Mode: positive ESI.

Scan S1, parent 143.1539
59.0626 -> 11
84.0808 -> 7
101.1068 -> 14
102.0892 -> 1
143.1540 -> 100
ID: Likely formula C8H18N2 ([M+H]+, ion C8H19N2+). Likely class: Organonitrogen compounds. Eluted at 298 s.
Ranked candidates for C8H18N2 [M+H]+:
0.06 N,N'-di(propan-2-yl)ethene-1,2-diamine, CC(C)NC=CNC(C)C
0.06 N,N'-di(propan-2-yl)ethanimidamide, CC(=NC(C)C)NC(C)C
0.88 other
Annotated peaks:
m/z 143.1540 precursor
m/z 101.1068 C5H13N2+
m/z 84.0808 C5H10N+

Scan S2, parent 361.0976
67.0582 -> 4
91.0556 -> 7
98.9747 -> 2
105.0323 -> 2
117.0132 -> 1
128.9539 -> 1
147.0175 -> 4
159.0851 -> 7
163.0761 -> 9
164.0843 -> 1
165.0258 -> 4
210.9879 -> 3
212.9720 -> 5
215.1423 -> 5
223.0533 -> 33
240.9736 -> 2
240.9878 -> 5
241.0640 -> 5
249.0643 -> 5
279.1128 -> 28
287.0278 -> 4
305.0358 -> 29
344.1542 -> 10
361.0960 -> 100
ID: Ion formula probably C15H23O6P2+. May be an in-source fragment. Eluted at 275 s.

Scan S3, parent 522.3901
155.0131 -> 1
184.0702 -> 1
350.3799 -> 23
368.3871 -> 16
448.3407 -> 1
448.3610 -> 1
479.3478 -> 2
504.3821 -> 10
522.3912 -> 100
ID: Tentatively the lipid LPE O-22:1 (C27H56NO6P, [M+H]+). Eluted at 280 s.
Annotated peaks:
m/z 522.3912 precursor
m/z 504.3821 C27H55NO5P+
m/z 479.3478 C25H52O6P+
m/z 368.3871 C24H50NO+
m/z 350.3799 C24H48N+

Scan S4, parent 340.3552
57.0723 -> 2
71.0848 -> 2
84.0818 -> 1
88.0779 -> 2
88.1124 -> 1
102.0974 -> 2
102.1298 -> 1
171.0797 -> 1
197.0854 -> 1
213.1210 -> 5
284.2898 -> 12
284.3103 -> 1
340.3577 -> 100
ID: Small ions: 88.1124 C5H14N+, 84.0818 C5H10N+, 71.0848 C5H11+. No formula scored well. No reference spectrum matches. Eluted at 277 s.

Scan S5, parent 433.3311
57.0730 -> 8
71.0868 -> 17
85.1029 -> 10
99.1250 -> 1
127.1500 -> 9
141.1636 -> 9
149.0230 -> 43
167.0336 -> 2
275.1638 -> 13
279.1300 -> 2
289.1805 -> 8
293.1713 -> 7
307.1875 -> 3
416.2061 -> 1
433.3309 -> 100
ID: Ion formula C27H45O4+; adduct and structure open. This scan alone may not settle the call. Eluted at 301 s.
Annotated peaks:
m/z 433.3309 precursor
m/z 289.1805 C18H25O3+
m/z 275.1638 C17H23O3+
m/z 167.0336 C8H7O4+
m/z 149.0230 C8H5O3+
m/z 141.1636 C10H21+

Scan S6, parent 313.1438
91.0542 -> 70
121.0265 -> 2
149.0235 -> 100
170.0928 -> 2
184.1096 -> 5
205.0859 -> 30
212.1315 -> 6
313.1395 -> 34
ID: [M+H]+ of C19H20O4; probably Benzyl butyl phthalate, CCCCOC(=O)c1ccccc1C(=O)OCc1ccccc1 or a near isomer. Likely class: Benzene and substituted derivatives. Eluted at 301 s.
Ranked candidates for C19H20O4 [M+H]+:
0.45 Benzyl butyl phthalate, CCCCOC(=O)c1ccccc1C(=O)OCc1ccccc1
0.55 other
Annotated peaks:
m/z 205.0859 C12H13O3+
m/z 149.0235 C8H5O3+
m/z 91.0542 C7H7+

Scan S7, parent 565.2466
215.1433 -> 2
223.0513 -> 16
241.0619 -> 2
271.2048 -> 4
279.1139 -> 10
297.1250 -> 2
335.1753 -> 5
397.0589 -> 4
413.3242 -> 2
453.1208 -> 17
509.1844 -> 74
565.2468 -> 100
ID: Ion formula probably C29H43O7P2+. Eluted at 278 s.
Annotated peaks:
m/z 565.2468 precursor
m/z 509.1844 C25H35O7P2+
m/z 453.1208 C21H27O7P2+
m/z 397.0589 C17H19O7P2+
m/z 335.1753 C12H33O6P2+
m/z 271.2048 C19H27O+
m/z 223.0513 C11H12O3P+

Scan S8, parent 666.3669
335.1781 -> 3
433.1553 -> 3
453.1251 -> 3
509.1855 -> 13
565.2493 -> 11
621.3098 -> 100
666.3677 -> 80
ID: Precursor loses C2H7N to 621.3098. Formula candidates: C31H56NO14+ 0.10. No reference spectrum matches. Eluted at 281 s.

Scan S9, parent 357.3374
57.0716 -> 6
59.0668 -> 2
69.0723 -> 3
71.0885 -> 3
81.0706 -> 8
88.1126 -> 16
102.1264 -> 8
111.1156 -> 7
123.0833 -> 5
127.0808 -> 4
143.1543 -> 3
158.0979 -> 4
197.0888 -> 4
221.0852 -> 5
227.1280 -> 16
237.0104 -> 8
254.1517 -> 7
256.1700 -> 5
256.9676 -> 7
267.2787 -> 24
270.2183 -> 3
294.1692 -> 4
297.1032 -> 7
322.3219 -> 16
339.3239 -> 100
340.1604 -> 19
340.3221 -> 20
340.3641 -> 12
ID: Ion formula C22H45O3+; adduct and structure open. This scan alone may not settle the call. Eluted at 291 s.

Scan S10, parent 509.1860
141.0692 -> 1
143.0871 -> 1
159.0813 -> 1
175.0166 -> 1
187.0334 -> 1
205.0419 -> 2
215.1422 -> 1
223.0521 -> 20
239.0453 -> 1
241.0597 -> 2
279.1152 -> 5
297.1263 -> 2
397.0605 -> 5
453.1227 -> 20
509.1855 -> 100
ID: Reads as metal adduct ion. Eluted at 280 s.

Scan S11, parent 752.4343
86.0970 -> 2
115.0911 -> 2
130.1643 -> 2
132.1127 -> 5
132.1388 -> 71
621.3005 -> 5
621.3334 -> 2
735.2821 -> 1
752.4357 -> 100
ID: Small ions: 132.1388 C7H18NO+, 132.1127 C5H14N3O+. No formula scored well. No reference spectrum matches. Eluted at 282 s.

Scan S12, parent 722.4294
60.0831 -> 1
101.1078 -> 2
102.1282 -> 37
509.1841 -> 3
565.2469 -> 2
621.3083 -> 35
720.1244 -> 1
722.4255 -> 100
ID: Small ions: 102.1282 C6H16N+, 101.1078 C5H13N2+. No formula scored well. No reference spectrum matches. Eluted at 277 s.

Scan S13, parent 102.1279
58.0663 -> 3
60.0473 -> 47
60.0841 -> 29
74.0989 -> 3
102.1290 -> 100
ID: Ion formula probably C6H16N+. Eluted at 298 s.

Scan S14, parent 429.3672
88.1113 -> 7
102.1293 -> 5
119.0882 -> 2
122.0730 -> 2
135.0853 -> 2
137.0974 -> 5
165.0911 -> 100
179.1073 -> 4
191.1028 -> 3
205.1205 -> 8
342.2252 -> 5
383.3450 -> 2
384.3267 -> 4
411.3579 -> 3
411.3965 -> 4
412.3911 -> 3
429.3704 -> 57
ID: Small ions: 88.1113 C5H14N+. Formula candidates: C24H49N2O4+ 0.41. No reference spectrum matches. Eluted at 291 s.

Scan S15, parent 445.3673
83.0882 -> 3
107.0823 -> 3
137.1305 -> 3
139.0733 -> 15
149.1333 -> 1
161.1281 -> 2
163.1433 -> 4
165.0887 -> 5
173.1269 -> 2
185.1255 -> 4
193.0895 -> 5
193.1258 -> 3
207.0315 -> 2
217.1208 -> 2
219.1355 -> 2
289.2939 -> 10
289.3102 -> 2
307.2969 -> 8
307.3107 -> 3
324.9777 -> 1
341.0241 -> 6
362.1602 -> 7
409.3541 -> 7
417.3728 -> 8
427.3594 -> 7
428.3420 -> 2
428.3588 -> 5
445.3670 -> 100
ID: Ion formula probably C29H49O3+. Eluted at 301 s.

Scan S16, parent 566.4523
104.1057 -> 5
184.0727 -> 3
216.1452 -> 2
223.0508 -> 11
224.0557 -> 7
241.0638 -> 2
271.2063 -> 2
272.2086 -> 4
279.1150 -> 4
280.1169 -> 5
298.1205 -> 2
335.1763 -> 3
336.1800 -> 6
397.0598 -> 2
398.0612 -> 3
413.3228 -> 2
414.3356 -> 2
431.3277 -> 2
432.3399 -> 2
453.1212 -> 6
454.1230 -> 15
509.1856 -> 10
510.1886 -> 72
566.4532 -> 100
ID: Ion formula probably C30H65NO6P+. Eluted at 278 s.

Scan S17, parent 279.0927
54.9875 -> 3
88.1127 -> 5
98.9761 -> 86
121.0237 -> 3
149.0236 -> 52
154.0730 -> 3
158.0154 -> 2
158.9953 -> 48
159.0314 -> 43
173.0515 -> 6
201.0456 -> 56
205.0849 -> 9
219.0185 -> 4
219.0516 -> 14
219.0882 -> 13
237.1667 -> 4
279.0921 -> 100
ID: Ion formula C18H16OP+; adduct and structure open. Some main peaks are unassigned, so the spectrum may be mixed. Eluted at 300 s.

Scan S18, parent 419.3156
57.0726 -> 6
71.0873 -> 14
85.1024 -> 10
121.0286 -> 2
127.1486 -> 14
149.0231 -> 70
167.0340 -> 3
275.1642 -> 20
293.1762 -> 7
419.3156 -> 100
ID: [M+H]+ of C26H42O4; probably Diisononyl phthalate, CC(C)CCCCCCOC(=O)c1ccccc1C(=O)OCCCCCCC(C)C or a near isomer. Likely class: Benzene and substituted derivatives. Eluted at 288 s.
Ranked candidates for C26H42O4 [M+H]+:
0.76 Diisononyl phthalate, CC(C)CCCCCCOC(=O)c1ccccc1C(=O)OCCCCCCC(C)C
0.08 Bis(3,5,5-trimethylhexyl) phthalate, CC(CCOC(=O)c1ccccc1C(=O)OCCC(C)CC(C)(C)C)CC(C)(C)C
0.16 other
Annotated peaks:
m/z 419.3156 precursor
m/z 293.1762 C17H25O4+
m/z 275.1642 C17H23O3+
m/z 149.0231 C8H5O3+
m/z 127.1486 C9H19+

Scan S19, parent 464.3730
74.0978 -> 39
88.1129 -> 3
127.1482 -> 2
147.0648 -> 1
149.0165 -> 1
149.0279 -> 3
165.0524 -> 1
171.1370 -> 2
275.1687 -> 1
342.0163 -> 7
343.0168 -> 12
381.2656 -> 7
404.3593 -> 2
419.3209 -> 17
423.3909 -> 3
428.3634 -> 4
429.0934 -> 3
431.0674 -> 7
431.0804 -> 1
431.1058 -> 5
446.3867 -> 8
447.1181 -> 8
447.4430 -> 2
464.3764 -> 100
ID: Ion formula probably C28H50NO4+. This scan alone may not settle the call. Eluted at 296 s.

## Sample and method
Organism: Homo sapiens
Method: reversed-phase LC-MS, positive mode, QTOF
Treatment: rest
Material: plasma
Clinical group: healthy control
Data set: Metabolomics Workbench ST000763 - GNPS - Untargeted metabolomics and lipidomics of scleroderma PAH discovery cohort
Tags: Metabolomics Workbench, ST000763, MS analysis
